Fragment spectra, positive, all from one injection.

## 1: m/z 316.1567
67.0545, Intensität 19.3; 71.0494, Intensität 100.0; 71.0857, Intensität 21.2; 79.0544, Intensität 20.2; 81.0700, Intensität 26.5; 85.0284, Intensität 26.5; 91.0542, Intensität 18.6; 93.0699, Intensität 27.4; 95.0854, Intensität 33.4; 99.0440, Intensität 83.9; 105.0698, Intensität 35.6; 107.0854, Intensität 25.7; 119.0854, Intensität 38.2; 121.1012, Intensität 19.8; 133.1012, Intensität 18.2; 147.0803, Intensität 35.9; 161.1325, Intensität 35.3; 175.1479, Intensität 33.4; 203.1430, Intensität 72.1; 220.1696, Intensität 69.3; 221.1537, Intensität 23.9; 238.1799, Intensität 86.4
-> Tentative composition C15H26NO4S+. This spectrum alone may not be enough to confirm it. Eluted at 4.0 min.
Peak assignments: 67.0545 = C5H7+; 71.0494 = C4H7O+; 71.0857 = C5H11+; 79.0544 = C6H7+; 81.0700 = C6H9+; 85.0284 = C4H5O2+; 91.0542 = C7H7+; 93.0699 = C7H9+; 95.0854 = C7H11+; 99.0440 = C5H7O2+; 105.0698 = C8H9+; 107.0854 = C8H11+; 119.0854 = C9H11+; 121.1012 = C9H13+; 133.1012 = C10H13+; 147.0803 = C10H11O+; 161.1325 = C12H17+; 175.1479 = C13H19+; 203.1430 = C14H19O+; 220.1696 = C14H22NO+ loss of CH4O3S; 221.1537 = C14H21O2+ loss of CH5NO2S; 238.1799 = C14H24NO2+ loss of CH2O2S

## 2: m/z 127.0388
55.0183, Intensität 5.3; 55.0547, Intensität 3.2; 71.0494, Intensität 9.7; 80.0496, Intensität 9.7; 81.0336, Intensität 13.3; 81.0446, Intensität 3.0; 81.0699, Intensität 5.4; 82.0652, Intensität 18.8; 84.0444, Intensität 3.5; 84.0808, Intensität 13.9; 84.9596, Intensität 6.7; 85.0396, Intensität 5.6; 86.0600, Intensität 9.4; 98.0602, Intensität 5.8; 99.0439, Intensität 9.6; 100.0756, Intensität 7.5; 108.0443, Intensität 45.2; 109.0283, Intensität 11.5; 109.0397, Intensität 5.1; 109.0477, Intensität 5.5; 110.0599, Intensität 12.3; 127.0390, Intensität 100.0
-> Neutral losses: H2O to 109.0283, CO to 99.0439, CH2O2 to 81.0336. Small ions: 109.0283 C6H5O2+, 99.0439 C5H7O2+, 85.0396 C3H5N2O+, 81.0446 C4H5N2+, 81.0336 C5H5O+, 71.0494 C4H7O+, 55.0547 C4H7+, 55.0183 C3H3O+. No formula scored well. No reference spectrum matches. Eluted at 4.0 min.

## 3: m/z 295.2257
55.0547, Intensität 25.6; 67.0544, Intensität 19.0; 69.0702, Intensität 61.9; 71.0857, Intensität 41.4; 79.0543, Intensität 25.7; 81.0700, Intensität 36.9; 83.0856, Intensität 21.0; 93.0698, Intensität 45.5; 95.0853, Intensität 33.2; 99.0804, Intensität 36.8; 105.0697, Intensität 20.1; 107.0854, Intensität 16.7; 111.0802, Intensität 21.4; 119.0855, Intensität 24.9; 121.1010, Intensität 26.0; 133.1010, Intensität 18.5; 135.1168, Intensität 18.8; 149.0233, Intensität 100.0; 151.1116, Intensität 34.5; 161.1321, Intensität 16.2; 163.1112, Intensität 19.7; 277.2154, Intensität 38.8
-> Composition C18H31O3+; not identified further. Eluted at 4.0 min.
Peak assignments: 55.0547 = C4H7+; 67.0544 = C5H7+; 69.0702 = C5H9+; 71.0857 = C5H11+; 79.0543 = C6H7+; 81.0700 = C6H9+; 83.0856 = C6H11+; 93.0698 = C7H9+; 95.0853 = C7H11+; 99.0804 = C6H11O+; 105.0697 = C8H9+; 107.0854 = C8H11+; 111.0802 = C7H11O+; 119.0855 = C9H11+; 121.1010 = C9H13+; 133.1010 = C10H13+; 135.1168 = C10H15+; 151.1116 = C10H15O+; 161.1321 = C12H17+; 163.1112 = C11H15O+; 277.2154 = C18H29O2+ loss of H2O

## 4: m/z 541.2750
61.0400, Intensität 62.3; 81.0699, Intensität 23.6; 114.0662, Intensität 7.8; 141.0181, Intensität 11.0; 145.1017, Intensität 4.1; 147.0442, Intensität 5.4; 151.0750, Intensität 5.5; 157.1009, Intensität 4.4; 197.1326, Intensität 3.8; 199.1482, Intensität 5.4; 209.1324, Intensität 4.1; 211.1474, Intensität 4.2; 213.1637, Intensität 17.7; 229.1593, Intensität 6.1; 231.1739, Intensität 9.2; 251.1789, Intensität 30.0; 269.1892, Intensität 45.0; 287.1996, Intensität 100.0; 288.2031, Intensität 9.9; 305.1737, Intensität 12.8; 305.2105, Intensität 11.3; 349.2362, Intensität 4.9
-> Small ions: 114.0662 C4H8N3O+, 81.0699 C6H9+. Formula candidates: C26H41N2O10+ 0.41. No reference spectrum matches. Eluted at 4.0 min.

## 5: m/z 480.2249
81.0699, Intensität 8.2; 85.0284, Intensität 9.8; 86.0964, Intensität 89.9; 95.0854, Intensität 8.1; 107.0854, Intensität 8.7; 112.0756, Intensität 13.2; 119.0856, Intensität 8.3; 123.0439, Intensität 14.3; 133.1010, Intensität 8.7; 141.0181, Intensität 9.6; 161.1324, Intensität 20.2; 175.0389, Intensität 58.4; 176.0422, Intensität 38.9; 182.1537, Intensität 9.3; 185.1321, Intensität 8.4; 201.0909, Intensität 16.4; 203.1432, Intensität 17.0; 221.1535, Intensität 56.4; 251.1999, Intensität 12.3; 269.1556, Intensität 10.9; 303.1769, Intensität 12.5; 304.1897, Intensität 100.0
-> Small ions: 161.1324 C12H17+, 133.1010 C10H13+, 123.0439 C7H7O2+, 119.0856 C9H11+, 112.0756 C6H10NO+, 107.0854 C8H11+, 95.0854 C7H11+, 86.0964 C5H12N+, 85.0284 C4H5O2+, 81.0699 C6H9+. Commonly read as 86.0964 (leucine or isoleucine immonium), though other structures fit. No formula scored well. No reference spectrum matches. Eluted at 4.0 min.

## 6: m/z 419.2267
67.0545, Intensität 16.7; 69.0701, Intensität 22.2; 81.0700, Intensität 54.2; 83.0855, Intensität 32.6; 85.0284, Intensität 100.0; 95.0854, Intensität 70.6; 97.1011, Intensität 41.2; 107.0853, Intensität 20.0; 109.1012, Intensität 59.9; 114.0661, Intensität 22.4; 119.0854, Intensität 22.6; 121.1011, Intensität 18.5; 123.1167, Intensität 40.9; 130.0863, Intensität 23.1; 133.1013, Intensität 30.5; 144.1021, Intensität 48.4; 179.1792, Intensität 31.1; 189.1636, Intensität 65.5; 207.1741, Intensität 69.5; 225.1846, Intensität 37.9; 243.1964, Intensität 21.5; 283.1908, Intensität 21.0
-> C20H35O9+; most likely C20H34O9 as [M+H]+. No structure assigned. Eluted at 4.1 min.
Peak assignments: 67.0545 = C5H7+; 69.0701 = C5H9+; 81.0700 = C6H9+; 83.0855 = C6H11+; 85.0284 = C4H5O2+; 95.0854 = C7H11+; 97.1011 = C7H13+; 107.0853 = C8H11+; 109.1012 = C8H13+; 119.0854 = C9H11+; 121.1011 = C9H13+; 123.1167 = C9H15+; 133.1013 = C10H13+; 179.1792 = C13H23+; 189.1636 = C14H21+; 207.1741 = C14H23O+; 225.1846 = C14H25O2+; 243.1964 = C14H27O3+; 283.1908 = C16H27O4+

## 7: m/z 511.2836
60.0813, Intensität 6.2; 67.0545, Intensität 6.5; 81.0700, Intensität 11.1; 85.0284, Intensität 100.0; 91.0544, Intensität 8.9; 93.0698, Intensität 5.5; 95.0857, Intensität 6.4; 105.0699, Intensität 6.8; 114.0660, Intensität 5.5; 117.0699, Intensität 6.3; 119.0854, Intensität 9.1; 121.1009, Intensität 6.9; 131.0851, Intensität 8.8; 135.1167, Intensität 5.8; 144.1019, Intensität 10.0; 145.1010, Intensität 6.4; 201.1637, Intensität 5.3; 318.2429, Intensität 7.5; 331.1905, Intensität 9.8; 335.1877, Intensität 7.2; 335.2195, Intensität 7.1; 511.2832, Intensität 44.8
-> Small ions: 145.1010 C11H13+, 144.1019 C7H14NO2+, 135.1167 C10H15+, 131.0851 C10H11+, 121.1009 C9H13+, 119.0854 C9H11+, 117.0699 C9H9+, 114.0660 C4H8N3O+, 105.0699 C8H9+, 95.0857 C7H11+, 93.0698 C7H9+, 91.0544 C7H7+, 85.0284 C4H5O2+, 81.0700 C6H9+, 67.0545 C5H7+, 60.0813 C3H10N+. Commonly read as 85.0284 (the acylcarnitine marker), though other structures fit. No formula scored well. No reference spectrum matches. Eluted at 4.0 min.

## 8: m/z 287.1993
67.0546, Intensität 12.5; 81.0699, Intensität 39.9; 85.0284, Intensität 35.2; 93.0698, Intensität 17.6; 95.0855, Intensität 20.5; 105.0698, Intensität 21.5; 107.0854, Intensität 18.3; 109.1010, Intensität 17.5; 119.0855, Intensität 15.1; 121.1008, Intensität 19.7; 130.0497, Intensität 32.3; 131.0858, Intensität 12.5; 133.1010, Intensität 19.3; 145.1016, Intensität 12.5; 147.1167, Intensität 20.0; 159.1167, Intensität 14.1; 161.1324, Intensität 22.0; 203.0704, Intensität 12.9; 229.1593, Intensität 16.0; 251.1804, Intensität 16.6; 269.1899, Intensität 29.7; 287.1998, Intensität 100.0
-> Neutral losses: H2O to 269.1899. Small ions: 161.1324 C12H17+, 159.1167 C12H15+, 147.1167 C11H15+, 145.1016 C11H13+, 133.1010 C10H13+, 131.0858 C10H11+, 121.1008 C9H13+, 119.0855 C9H11+, 109.1010 C8H13+, 107.0854 C8H11+, 105.0698 C8H9+, 95.0855 C7H11+, 93.0698 C7H9+, 85.0284 C4H5O2+, 81.0699 C6H9+, 67.0546 C5H7+. No formula scored well. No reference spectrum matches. Eluted at 4.0 min.

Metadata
Organism: Homo sapiens
Instrument: Q Exactive
Study design: Urine from children with or without type 1 diabetes and with normal weight or overweight was profiled by untargeted LC-MS/MS. The dataset served as a test set for Ion Identity Molecular Networking. Solvent blanks were included.
Clinical group: type 1 diabetes, overweight
Material: urine
Method: C18 RP-UHPLC, positive mode, Q Exactive
Title: IIN - Seed Urine Data
Keywords: Urine, Diabetes, Human
